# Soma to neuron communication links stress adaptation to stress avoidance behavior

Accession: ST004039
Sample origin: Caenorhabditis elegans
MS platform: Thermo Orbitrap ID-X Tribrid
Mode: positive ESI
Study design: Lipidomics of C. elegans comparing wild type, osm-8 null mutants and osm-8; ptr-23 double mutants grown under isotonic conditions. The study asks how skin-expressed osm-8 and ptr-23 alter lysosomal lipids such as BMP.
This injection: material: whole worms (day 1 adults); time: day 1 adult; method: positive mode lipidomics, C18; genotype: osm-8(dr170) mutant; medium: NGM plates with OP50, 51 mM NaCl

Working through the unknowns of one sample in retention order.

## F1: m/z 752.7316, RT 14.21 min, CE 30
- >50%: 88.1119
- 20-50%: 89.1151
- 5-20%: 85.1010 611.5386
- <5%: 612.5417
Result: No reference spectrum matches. Formula: undetermined. By mass alone: 88.1119 C5H14N+, 85.1010 C6H13+.

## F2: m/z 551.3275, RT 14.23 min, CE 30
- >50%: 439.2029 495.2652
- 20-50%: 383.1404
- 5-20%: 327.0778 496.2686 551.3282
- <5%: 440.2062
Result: Tentatively bis(2,4-ditert-butylphenyl) phenyl phosphate, CC(C)(C)c1ccc(OP(=O)(Oc2ccccc2)Oc2ccc(C(C)(C)C)cc2C(C)(C)C)c(C(C)(C)C)c1 (C34H47O4P, [M+H]+). Class: Organic phosphoric acids and derivatives.
Candidates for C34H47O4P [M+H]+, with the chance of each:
bis(2,4-ditert-butylphenyl) phenyl phosphate, CC(C)(C)c1ccc(OP(=O)(Oc2ccccc2)Oc2ccc(C(C)(C)C)cc2C(C)(C)C)c(C(C)(C)C)c1: 0.55
not listed: 0.45
Fragment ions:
327.0778 C18H16O4P+
383.1404 C22H24O4P+
439.2029 C26H32O4P+
495.2652 C30H40O4P+ loss of C4H8
551.3282 precursor

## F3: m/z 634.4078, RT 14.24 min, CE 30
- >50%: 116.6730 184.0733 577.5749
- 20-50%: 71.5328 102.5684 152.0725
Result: Ion formula probably C32H61NO9P+. Some main peaks are unassigned, so the spectrum may be mixed.

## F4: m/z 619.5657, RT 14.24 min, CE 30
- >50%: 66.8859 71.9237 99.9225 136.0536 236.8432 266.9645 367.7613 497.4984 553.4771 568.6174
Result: Likely inorganic or metal-containing ion.

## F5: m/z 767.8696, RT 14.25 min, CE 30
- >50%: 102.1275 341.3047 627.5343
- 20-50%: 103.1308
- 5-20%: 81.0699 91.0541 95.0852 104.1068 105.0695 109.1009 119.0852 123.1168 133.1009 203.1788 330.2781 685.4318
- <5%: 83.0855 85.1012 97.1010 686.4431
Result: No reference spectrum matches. Formula: undetermined. By mass alone: 133.1009 C10H13+, 123.1168 C9H15+, 119.0852 C9H11+, 109.1009 C8H13+, 105.0695 C8H9+, 104.1068 C5H14NO+, 102.1275 C6H16N+, 95.0852 C7H11+, 91.0541 C7H7+, 81.0699 C6H9+.

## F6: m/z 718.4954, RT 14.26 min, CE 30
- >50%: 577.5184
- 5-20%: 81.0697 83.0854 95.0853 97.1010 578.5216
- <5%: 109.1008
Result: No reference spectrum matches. Formula: undetermined. By mass alone: 97.1010 C7H13+, 95.0853 C7H11+, 83.0854 C6H11+, 81.0697 C6H9+.

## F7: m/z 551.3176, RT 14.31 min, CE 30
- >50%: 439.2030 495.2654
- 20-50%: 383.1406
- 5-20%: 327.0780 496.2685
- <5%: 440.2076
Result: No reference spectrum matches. Ranked ion formulas (unconfirmed): C25H47N2O11+, score 0.19.

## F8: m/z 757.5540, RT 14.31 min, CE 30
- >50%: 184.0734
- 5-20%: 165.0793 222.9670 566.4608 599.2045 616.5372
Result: Ion formula probably C42H79NO8P+. The selected precursor is its M+1 isotope peak.

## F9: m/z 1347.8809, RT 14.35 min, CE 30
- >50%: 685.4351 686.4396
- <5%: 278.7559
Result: Ion formula probably C84H126NaO8P2+. Another ion of the same compound would help confirm this. Some main peaks are unassigned, so the spectrum may be mixed.

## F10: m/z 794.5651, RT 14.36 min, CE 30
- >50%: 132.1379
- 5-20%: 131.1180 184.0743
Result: Probably PE 38:2, C43H82NO8P, as [M+Na]+. Another ion of the same compound would help confirm this. The spectrum may be mixed.
Fragment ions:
132.1379 C7H18NO+

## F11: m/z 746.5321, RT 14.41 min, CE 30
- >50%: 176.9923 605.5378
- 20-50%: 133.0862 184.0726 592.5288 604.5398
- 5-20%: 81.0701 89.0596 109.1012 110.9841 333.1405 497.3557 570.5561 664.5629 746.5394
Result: Ion formula probably C40H77NO9P+. The call may need more than this one scan. The spectrum may be mixed.
Fragment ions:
81.0701 C6H9+
109.1012 C8H13+
110.9841 CH4O4P+
184.0726 C5H15NO4P+
592.5288 C37H70NO4+
604.5398 C39H72O4+•
605.5378 C38H71NO4+•
746.5394 precursor

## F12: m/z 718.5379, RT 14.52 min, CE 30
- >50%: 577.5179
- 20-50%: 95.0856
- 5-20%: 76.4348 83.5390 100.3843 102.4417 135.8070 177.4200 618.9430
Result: Composition C39H77NO8P+; not identified further. Class: Glycerophospholipids.
Fragment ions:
95.0856 C7H11+
577.5179 C37H69O4+

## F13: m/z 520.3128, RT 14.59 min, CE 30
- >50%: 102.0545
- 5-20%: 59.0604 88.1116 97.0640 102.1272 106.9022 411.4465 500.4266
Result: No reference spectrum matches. Ranked ion formulas (unconfirmed): C26H42N5O6+, score 0.19. By mass alone: 102.1272 C6H16N+, 102.0545 C4H8NO2+, 88.1116 C5H14N+, 59.0604 C2H7N2+. The spectrum may be mixed.

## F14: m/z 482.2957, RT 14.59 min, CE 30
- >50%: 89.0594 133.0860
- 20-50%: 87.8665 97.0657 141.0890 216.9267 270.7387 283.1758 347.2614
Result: Composition C22H44NO10+; not identified further. A better scan would help confirm this. The spectrum may be mixed.

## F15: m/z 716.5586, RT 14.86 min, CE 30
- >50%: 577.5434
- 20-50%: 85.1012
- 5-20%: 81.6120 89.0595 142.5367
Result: Ion formula probably C40H79NO7P+. Class: Glycerophospholipids.
Fragment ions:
85.1012 C6H13+

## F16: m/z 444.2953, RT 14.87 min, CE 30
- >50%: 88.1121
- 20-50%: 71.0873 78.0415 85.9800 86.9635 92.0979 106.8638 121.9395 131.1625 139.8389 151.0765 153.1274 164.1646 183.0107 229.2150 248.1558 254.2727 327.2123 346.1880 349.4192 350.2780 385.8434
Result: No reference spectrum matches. Formula: undetermined. By mass alone: 153.1274 C10H17O+, 88.1121 C5H14N+. The spectrum may be mixed.

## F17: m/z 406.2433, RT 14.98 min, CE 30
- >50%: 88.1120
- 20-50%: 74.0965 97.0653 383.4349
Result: Ion formula probably C19H36NO8+.
Fragment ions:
74.0965 C4H12N+
88.1120 C5H14N+
97.0653 C6H9O+

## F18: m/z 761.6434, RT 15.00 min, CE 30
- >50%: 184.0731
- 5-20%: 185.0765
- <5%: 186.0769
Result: Lipid SM 38:1;O2 (C43H87N2O6P, [M+H]+); chains and positions are not fixed. The selected precursor is its M+2 isotope peak.

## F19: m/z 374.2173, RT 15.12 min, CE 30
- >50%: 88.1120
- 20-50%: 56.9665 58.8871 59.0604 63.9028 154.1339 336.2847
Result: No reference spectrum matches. Formula: undetermined. By mass alone: 154.1339 C8H16N3+, 88.1120 C5H14N+, 59.0604 C2H7N2+. The spectrum may be mixed.

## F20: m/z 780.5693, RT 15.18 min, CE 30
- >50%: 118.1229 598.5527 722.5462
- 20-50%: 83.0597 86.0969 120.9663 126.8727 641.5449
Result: Ion formula probably C43H84KNO6P+. Another ion of the same compound would help confirm this.

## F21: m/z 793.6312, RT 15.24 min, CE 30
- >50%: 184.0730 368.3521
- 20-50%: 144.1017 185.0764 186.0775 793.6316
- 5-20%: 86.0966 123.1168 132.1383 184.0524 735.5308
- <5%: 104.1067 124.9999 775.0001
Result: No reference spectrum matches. Formula: undetermined. By mass alone: 144.1017 C7H14NO2+, 132.1383 C7H18NO+, 123.1168 C9H15+, 86.0966 C5H12N+.

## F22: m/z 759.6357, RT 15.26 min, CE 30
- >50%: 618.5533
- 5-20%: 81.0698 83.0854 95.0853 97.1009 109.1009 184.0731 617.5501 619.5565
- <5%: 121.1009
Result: Ion formula probably C43H88N2O6P+. The spectrum may be mixed.
